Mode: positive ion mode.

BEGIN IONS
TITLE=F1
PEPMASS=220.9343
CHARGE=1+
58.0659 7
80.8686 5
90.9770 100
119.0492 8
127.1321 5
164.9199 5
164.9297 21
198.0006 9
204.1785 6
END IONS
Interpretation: Reads as inorganic or metal-containing ion. This scan alone may not settle the call. Confidence 0.78. Elutes at 3.9 min.

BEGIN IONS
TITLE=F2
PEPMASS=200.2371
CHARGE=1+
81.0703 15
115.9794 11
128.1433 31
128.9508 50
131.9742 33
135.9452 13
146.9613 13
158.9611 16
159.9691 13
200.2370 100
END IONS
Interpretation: Tentative composition C13H30N+. Elutes at 4.0 min.

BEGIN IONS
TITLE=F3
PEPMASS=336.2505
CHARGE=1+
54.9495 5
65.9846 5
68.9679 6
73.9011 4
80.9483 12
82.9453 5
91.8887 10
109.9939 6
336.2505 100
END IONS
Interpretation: Ion formula C18H35NNaO3+; adduct and structure open. Another ion of the same compound would help confirm this. Elutes at 4.0 min.

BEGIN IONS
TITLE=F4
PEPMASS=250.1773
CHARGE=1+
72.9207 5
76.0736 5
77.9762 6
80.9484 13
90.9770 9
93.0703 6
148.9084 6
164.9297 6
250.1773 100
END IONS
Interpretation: Ion formula C13H25NNaO2+; adduct and structure open. Another ion of the same compound would help confirm this. Elutes at 4.0 min.

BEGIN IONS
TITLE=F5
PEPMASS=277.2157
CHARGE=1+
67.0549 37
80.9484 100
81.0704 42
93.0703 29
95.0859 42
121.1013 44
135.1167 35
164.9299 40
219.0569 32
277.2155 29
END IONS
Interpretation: Fragments: 135.1167 C10H15+, 121.1013 C9H13+, 95.0859 C7H11+, 93.0703 C7H9+, 81.0704 C6H9+, 67.0549 C5H7+. Ion formula C18H29O2+; adduct and structure open. Confidence 1.00. Elutes at 4.1 min.

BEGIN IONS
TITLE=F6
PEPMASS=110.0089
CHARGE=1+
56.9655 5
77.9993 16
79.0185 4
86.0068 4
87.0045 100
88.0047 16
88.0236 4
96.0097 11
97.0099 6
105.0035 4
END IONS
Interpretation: Probably not a sample metabolite as such: magnesium adduct ion, MgC3H4NO2+. Confidence 0.94. Elutes at 4.1 min.

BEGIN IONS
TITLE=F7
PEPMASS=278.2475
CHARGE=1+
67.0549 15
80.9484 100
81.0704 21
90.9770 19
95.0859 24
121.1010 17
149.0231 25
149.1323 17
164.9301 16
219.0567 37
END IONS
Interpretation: Assigned ions: 121.1010 C9H13+, 95.0859 C7H11+, 81.0704 C6H9+. Tentative composition C18H32NO+. Some main peaks are unassigned, so the spectrum may be mixed. Elutes at 4.1 min.

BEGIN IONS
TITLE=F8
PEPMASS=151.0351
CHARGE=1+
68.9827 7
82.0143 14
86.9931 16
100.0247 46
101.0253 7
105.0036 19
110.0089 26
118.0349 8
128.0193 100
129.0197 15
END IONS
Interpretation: Probably not a sample metabolite as such: magnesium adduct ion, MgC5H7N2O2+. Confidence 0.79. Elutes at 4.1 min.

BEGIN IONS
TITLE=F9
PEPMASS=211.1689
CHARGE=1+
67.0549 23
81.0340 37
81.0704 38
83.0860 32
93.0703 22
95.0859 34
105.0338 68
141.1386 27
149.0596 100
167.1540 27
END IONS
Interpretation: Fragments: 81.0704 C6H9+, 81.0340 C5H5O+. Likely formula C13H22O2 ([M+H]+, ion C13H23O2+). Confidence 0.75. Elutes at 4.1 min.

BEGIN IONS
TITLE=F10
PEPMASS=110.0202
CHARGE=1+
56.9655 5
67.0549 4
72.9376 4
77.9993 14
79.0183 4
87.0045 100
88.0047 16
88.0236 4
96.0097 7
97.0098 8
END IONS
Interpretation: Probably not a sample metabolite as such: magnesium adduct ion, MgC2H4N3O+. This scan alone may not settle the call. Confidence 0.89. Elutes at 4.1 min.

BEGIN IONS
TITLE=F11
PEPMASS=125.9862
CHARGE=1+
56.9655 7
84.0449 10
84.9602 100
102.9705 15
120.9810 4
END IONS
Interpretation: Probably not a sample metabolite as such: calcium adduct ion, CaC3H4NO2+. Confidence 0.65. Elutes at 4.1 min.

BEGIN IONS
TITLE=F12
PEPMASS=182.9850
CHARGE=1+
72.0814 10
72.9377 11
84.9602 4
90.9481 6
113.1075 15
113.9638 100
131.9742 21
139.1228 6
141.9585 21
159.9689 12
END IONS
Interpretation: Reads as inorganic or metal-containing ion. Confidence 0.80. Elutes at 4.1 min.

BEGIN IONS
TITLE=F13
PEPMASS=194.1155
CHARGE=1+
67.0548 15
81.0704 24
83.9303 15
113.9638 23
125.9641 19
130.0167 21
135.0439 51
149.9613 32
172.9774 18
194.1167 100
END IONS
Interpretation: Reads as inorganic or metal-containing ion. This scan alone may not settle the call. Confidence 0.78. Elutes at 4.2 min.

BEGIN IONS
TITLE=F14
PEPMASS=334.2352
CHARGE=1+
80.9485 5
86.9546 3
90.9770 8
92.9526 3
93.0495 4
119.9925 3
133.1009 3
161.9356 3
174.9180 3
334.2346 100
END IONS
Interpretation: Tentative composition C18H33NNaO3+. This scan alone may not settle the call. Elutes at 4.2 min.

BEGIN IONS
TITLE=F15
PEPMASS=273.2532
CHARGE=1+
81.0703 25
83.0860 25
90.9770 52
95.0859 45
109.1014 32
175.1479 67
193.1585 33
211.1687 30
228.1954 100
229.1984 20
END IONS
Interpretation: Precursor loses C2H7N to 228.1954. By mass alone: 83.0860 C6H11+. No confident formula. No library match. Elutes at 4.2 min.

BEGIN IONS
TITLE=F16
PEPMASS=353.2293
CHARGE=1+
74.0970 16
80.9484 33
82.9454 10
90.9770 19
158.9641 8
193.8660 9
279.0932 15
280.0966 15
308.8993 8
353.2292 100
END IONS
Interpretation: Ion formula C18H34NaO5+; adduct and structure open. Another ion of the same compound would help confirm this. Elutes at 4.2 min.

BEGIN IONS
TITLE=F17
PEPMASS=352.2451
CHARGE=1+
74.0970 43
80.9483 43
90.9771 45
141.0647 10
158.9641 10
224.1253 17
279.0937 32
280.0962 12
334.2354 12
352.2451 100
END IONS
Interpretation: Precursor loses H2O to 334.2354. No confident formula. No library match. Elutes at 4.2 min.

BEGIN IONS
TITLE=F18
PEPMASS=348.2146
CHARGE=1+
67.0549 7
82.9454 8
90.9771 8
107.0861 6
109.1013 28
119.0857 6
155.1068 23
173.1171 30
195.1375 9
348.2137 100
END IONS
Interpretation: Tentative composition C18H31NNaO4+. This scan alone may not settle the call. Confidence 0.73. Elutes at 4.2 min.
Candidates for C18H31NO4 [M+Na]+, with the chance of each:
- Bisoprolol, CC(C)NCC(O)COc1ccc(COCCOC(C)C)cc1: 13%
- other: 87%

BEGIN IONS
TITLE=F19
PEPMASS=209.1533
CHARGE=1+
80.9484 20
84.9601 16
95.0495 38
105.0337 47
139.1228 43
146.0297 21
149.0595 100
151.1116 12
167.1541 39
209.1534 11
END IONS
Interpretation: Tentative composition C13H21O2+. This scan alone may not settle the call. Some main peaks are unassigned, so the spectrum may be mixed. Elutes at 4.2 min.

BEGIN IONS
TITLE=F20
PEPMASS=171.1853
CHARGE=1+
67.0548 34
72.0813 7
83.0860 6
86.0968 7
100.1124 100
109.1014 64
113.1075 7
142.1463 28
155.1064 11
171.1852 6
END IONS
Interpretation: Tentative composition C10H23N2+. Confidence 0.58. Elutes at 4.2 min.

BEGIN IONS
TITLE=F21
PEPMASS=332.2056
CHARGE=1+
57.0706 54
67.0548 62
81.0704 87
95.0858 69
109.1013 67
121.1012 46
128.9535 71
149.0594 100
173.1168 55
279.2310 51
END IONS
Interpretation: Tentative composition C16H30NO6+. The call may need more than this one scan. Confidence 0.67. Elutes at 4.3 min.

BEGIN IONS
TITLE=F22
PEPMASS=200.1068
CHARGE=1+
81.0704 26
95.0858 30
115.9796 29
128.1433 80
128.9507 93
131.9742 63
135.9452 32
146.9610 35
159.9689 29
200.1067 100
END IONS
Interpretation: Tentative composition C13H14NO+. The call may need more than this one scan. Some main peaks are unassigned, so the spectrum may be mixed. Elutes at 4.4 min.

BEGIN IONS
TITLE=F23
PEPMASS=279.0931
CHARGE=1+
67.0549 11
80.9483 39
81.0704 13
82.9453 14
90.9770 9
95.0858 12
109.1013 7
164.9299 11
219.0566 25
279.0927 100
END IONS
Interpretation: Tentative composition C18H16OP+. Elutes at 4.4 min.

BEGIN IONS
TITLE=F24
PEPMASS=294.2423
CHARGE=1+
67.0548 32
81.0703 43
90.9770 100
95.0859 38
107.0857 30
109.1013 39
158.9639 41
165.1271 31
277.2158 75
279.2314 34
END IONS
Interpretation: Precursor loses NH3 to 277.2158. Assigned ions: 277.2158 C18H29O2+, 81.0703 C6H9+. Tentative composition C18H32NO2+. Confidence 0.59. Elutes at 4.4 min.

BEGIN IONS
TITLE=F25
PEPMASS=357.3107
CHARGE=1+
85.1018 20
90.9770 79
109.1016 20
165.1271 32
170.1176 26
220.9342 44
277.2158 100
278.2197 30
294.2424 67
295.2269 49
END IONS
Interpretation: Tentative composition C20H41N2O3+. The call may need more than this one scan. Some main peaks are unassigned, so the spectrum may be mixed. Elutes at 4.4 min.

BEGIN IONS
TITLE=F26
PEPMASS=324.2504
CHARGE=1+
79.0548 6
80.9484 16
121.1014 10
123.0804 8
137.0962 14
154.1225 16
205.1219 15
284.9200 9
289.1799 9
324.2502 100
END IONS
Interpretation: Ion formula C17H35NNaO3+; adduct and structure open. Another ion of the same compound would help confirm this. Elutes at 4.4 min.

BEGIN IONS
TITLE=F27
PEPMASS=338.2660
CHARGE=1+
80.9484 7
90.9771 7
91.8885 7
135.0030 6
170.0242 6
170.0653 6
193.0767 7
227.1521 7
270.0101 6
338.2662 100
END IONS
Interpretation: Ion formula C18H37NNaO3+; adduct and structure open. Another ion of the same compound would help confirm this. Elutes at 4.4 min.

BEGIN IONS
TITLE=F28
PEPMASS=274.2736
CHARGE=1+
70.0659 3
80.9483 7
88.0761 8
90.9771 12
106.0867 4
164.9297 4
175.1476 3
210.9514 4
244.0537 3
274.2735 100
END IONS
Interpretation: Fragments: 106.0867 C4H12NO2+, 88.0761 C4H10NO+. Tentative composition C16H36NO2+. Elutes at 4.4 min.

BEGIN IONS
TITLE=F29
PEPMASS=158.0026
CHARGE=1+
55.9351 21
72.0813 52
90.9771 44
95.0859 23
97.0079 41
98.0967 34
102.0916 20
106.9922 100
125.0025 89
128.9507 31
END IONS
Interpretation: No confident formula. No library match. Elutes at 4.4 min.

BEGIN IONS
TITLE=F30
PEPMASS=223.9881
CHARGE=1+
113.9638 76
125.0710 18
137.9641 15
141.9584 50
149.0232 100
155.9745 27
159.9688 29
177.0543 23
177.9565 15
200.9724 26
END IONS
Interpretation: Reads as inorganic or metal-containing ion. Confidence 0.80. Elutes at 4.4 min.

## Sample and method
Species: Homo sapiens
Instrument: Q Exactive
Study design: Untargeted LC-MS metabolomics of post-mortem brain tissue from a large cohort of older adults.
Material: brain tissue
Study: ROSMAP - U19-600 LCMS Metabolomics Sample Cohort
Keywords: brain
